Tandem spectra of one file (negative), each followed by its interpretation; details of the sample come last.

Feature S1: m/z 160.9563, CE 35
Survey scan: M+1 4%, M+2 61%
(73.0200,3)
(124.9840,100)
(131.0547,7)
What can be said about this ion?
Tentative composition C6H3Cl2O-. This scan alone may not settle the call. Much of the strong signal is not assigned to this ion. Retention 46.6 min.

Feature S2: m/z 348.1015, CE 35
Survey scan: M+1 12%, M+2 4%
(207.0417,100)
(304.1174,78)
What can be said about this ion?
Tentatively Ampicillin, CC1(C)SC2C(NC(=O)C(N)c3ccccc3)C(=O)N2C1C(=O)O or a related isomer (C16H19N3O4S, [M-H]-). This scan alone may not settle the call. Estimated probability 0.56. Retention 46.7 min.
Possible structures for C16H19N3O4S [M-H]- (probability): Ampicillin, CC1(C)SC2C(NC(=O)C(N)c3ccccc3)C(=O)N2C1C(=O)O: 0.56 | CC1(C)SC2CN(NC(=O)Cc3ccccc3)C(=O)N2C1C(=O)O: 0.03 | CC1(C(=O)O)CSC2C(NC(=O)C(N)c3ccccc3)C(=O)N2C1: 0.03 | none of these: 0.38
Peaks: 207.0417 C9H7N2O4- (C7H11NS lost)

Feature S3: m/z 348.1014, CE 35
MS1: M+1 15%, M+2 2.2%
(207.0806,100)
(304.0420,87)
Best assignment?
Tentative composition C16H18N3O4S-. This scan alone may not settle the call. Retention 46.8 min.

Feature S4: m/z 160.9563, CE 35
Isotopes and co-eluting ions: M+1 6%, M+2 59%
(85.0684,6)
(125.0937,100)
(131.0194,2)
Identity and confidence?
Tentative composition C6H3Cl2O-. This scan alone may not settle the call. Much of the strong signal is not assigned to this ion. Retention 46.7 min.

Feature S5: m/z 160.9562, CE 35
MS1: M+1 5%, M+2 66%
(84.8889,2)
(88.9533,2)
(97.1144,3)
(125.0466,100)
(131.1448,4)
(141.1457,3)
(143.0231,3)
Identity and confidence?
Tentative composition C6H3Cl2O-. This scan alone may not settle the call. Much of the strong signal is not assigned to this ion. Retention 46.1 min.

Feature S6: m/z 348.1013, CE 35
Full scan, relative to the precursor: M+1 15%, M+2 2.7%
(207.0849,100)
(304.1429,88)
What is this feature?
Tentatively Ampicillin, CC1(C)SC2C(NC(=O)C(N)c3ccccc3)C(=O)N2C1C(=O)O or a related isomer (C16H19N3O4S, [M-H]-). This scan alone may not settle the call. Estimated probability 0.56. Retention 46.7 min.
Possible structures for C16H19N3O4S [M-H]- (probability): Ampicillin, CC1(C)SC2C(NC(=O)C(N)c3ccccc3)C(=O)N2C1C(=O)O: 0.56 | CC1(C)SC2CN(NC(=O)Cc3ccccc3)C(=O)N2C1C(=O)O: 0.06 | Penicillin T, CC1(C)SC2C(NC(=O)Cc3ccc(N)cc3)C(=O)N2C1C(=O)O: 0.06 | cephradine, CC1=C(C(=O)O)N2C(=O)C(NC(=O)C(N)C3=CCC=CC3)C2SC1: 0.04 | none of these: 0.28
Peaks: 207.0849 C12H15OS- (C4H3N3O3 lost)

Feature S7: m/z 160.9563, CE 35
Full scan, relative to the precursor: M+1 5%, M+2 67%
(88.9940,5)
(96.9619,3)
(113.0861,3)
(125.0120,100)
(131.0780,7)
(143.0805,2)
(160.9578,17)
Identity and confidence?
Tentative composition C6H3Cl2O-. This scan alone may not settle the call. Much of the strong signal is not assigned to this ion. Retention 46.1 min.

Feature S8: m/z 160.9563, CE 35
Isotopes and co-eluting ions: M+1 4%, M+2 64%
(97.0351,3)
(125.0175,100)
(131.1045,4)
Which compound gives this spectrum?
Tentative composition C6H3Cl2O-. This scan alone may not settle the call. Much of the strong signal is not assigned to this ion. Retention 46.8 min.

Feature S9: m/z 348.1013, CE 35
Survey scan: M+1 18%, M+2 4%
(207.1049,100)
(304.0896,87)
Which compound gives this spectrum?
Tentatively Ampicillin, CC1(C)SC2C(NC(=O)C(N)c3ccccc3)C(=O)N2C1C(=O)O or a related isomer (C16H19N3O4S, [M-H]-). This scan alone may not settle the call. Estimated probability 0.56. Retention 46.9 min.
Possible structures for C16H19N3O4S [M-H]- (probability): Ampicillin, CC1(C)SC2C(NC(=O)C(N)c3ccccc3)C(=O)N2C1C(=O)O: 0.56 | CC1(C)SC2CN(NC(=O)Cc3ccccc3)C(=O)N2C1C(=O)O: 0.06 | Penicillin T, CC1(C)SC2C(NC(=O)Cc3ccc(N)cc3)C(=O)N2C1C(=O)O: 0.06 | cephradine, CC1=C(C(=O)O)N2C(=O)C(NC(=O)C(N)C3=CCC=CC3)C2SC1: 0.04 | none of these: 0.28

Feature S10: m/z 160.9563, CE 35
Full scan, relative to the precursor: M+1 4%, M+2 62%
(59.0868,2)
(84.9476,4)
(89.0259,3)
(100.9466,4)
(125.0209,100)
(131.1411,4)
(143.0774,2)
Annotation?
Ion formula C6H3Cl2O-; adduct and structure open. This scan alone may not settle the call. Much of the strong signal is not assigned to this ion. Retention 46.0 min.

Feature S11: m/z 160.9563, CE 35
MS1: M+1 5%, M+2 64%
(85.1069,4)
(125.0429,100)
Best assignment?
Tentative composition C6H3Cl2O-. This scan alone may not settle the call. Much of the strong signal is not assigned to this ion. Retention 46.6 min.

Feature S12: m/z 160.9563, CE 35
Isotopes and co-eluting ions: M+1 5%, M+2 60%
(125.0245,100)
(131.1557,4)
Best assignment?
Tentative composition C6H3Cl2O-. This scan alone may not settle the call. Much of the strong signal is not assigned to this ion. Retention 46.8 min.

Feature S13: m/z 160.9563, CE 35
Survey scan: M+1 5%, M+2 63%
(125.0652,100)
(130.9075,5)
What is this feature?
Tentative composition C6H3Cl2O-. This scan alone may not settle the call. Much of the strong signal is not assigned to this ion. Retention 46.6 min.

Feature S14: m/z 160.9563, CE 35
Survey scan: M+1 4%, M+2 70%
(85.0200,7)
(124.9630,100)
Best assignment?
Tentative composition C6H3Cl2O-. Possibly formed in the source. Much of the strong signal is not assigned to this ion. Retention 46.7 min.

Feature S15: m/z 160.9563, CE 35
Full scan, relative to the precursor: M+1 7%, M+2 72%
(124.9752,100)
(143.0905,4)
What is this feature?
Tentative composition C6H3Cl2O-. Much of the strong signal is not assigned to this ion. Retention 46.8 min.

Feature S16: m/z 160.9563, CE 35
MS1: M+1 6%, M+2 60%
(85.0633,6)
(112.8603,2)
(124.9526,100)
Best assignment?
Tentative composition C6H3Cl2O-. Possibly formed in the source. Much of the strong signal is not assigned to this ion. Retention 46.6 min.

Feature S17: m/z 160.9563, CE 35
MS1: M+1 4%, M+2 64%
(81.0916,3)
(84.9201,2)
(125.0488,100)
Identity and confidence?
Tentative composition C6H3Cl2O-. This scan alone may not settle the call. Much of the strong signal is not assigned to this ion. Retention 46.8 min.

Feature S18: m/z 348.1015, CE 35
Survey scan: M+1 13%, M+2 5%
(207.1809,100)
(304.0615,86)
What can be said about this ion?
Tentative composition C16H18N3O4S-. This scan alone may not settle the call. Much of the strong signal is not assigned to this ion. Retention 46.6 min.

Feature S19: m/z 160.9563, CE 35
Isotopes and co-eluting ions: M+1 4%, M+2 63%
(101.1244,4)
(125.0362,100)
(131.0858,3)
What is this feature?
Tentative composition C6H3Cl2O-. This scan alone may not settle the call. Much of the strong signal is not assigned to this ion. Retention 46.9 min.

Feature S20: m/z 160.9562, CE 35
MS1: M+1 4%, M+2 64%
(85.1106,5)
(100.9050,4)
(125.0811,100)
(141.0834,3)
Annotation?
Tentative composition C6H3Cl2O-. This scan alone may not settle the call. Much of the strong signal is not assigned to this ion. Retention 46.0 min.

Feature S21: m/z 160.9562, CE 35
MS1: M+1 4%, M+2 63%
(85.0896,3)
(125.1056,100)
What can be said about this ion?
Tentative composition C6H3Cl2O-. This scan alone may not settle the call. Much of the strong signal is not assigned to this ion. Retention 46.2 min.

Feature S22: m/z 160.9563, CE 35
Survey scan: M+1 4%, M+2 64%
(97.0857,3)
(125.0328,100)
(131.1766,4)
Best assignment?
Tentative composition C6H3Cl2O-. This scan alone may not settle the call. Much of the strong signal is not assigned to this ion. Retention 46.1 min.

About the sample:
Listed for the study as a whole: Jatropha curcas, blank sample
Mass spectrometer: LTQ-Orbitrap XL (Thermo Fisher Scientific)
This injection: dev stage: stage 2; isolate: KDRI2022_SE15_JC0002; tissue: fruit
Study: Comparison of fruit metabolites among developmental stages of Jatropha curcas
